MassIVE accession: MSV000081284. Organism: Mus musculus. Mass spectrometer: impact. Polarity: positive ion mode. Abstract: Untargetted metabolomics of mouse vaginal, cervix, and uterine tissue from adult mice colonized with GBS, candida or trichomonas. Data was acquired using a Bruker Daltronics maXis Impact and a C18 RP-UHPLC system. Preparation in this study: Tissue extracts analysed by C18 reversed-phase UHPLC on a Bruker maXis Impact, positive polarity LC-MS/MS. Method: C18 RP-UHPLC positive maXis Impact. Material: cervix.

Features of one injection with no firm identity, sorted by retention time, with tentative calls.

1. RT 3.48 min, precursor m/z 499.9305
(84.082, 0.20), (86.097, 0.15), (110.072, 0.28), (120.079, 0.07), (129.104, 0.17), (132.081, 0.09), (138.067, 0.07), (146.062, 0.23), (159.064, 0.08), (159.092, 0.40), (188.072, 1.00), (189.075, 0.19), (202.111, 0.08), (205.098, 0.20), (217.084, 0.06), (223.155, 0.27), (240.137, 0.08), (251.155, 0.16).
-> Fragments with one fitting formula: 159.092 C10H11N2+, 138.067 C6H8N3O+, 132.081 C9H10N+, 129.104 C6H13N2O+, 86.097 C5H12N+, 84.082 C5H10N+. No confident formula. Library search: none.

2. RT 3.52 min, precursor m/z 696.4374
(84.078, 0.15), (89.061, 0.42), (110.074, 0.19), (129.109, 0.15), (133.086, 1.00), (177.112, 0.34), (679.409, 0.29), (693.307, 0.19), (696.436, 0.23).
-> Likely HO-PEG15-OH, OCCOCCOCCOCCOCCOCCOCCOCCOCCOCCOCCOCCOCCOCCOCCO (C30H62O16, [M+NH4]+). This scan alone may not settle the call.
Peak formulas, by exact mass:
  89.061 = C4H9O2+ (*CCOCCO)
  133.086 = C6H13O3+ (*CCOCCOCCO)
  177.112 = C8H17O4+ (*CCOCCOCCOCCO)
  696.436 = C30H66NO16+ precursor
Chance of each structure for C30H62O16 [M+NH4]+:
  74% HO-PEG15-OH, OCCOCCOCCOCCOCCOCCOCCOCCOCCOCCOCCOCCOCCOCCOCCO
  26% something else

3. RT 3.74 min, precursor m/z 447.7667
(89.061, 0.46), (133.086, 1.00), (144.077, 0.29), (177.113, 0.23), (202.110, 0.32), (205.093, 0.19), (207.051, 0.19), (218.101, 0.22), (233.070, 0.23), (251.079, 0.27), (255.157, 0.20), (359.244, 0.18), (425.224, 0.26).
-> Fragments with one fitting formula: 144.077 C5H10N3O2+, 89.061 C4H9O2+. No confident formula. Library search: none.

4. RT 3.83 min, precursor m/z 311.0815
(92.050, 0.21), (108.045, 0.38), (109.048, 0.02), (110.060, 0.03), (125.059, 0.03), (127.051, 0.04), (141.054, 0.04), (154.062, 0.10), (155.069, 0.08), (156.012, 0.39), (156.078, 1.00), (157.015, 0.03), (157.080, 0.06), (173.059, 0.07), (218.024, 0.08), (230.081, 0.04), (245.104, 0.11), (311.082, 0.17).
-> Likely Sulfadimethoxine, COc1cc(NS(=O)(=O)c2ccc(N)cc2)nc(OC)n1 (C12H14N4O4S, [M+H]+). Likely class: Benzene and substituted derivatives.
Peak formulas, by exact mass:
  92.050 = C6H6N+ (*c1ccc(N)cc1)
  108.045 = C6H6NO+
  154.062 = C6H8N3O2+ (*Nc1cc(OC)nc(OC)n1)
  156.012 = C6H6NO2S+ (*S(=O)(=O)c1ccc(N)cc1)
  156.078 = C6H10N3O2+ (*Nc1cc(OC)nc(OC)n1)
  218.024 = C6H8N3O4S+ (*S(=O)(=O)Nc1cc(OC)nc(OC)n1)
  245.104 = C12H13N4O2+ (H2O2S lost)
  311.082 = C12H15N4O4S+ precursor
Chance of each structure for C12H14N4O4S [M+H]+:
  79% Sulfadimethoxine, COc1cc(NS(=O)(=O)c2ccc(N)cc2)nc(OC)n1
  9% sulphamoprine, COc1cc(OC)nc(NS(=O)(=O)c2ccc(N)cc2)n1
  5% Sulfadoxine, COc1ncnc(NS(=O)(=O)c2ccc(N)cc2)c1OC
  7% something else

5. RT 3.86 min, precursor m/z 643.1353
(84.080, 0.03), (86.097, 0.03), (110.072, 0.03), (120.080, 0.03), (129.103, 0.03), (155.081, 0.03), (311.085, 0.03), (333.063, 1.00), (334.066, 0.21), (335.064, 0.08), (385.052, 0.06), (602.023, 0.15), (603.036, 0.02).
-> Best ion formula, uncertain: C24H28N8NaO8S2+.

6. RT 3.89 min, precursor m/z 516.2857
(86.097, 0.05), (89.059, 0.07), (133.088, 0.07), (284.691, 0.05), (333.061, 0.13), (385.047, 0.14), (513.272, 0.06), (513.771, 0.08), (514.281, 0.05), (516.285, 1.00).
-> Best ion formula, uncertain: C23H42N5O6S+. This ion alone may not settle the call.

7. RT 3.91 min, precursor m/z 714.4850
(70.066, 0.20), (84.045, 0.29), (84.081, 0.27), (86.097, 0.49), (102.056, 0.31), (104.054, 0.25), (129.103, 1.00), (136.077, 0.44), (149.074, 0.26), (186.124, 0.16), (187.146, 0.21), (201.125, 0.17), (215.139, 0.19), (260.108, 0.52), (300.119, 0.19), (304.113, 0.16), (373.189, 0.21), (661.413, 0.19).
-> Fragments with one fitting formula: 136.077 C8H10NO+, 129.103 C6H13N2O+, 102.056 C4H8NO2+, 86.097 C5H12N+, 84.081 C5H10N+, 84.045 C4H6NO+, 70.066 C4H8N+. No confident formula. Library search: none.

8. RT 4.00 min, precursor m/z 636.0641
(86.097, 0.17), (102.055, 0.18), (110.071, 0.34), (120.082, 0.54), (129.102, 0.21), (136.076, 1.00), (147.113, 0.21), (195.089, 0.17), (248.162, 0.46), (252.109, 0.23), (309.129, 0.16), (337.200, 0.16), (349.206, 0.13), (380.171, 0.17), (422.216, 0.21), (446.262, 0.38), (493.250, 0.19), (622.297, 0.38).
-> Fragments with one fitting formula: 147.113 C6H15N2O2+, 136.076 C8H10NO+, 120.082 C8H10N+, 110.071 C5H8N3+, 102.055 C4H8NO2+, 86.097 C5H12N+. No confident formula. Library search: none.
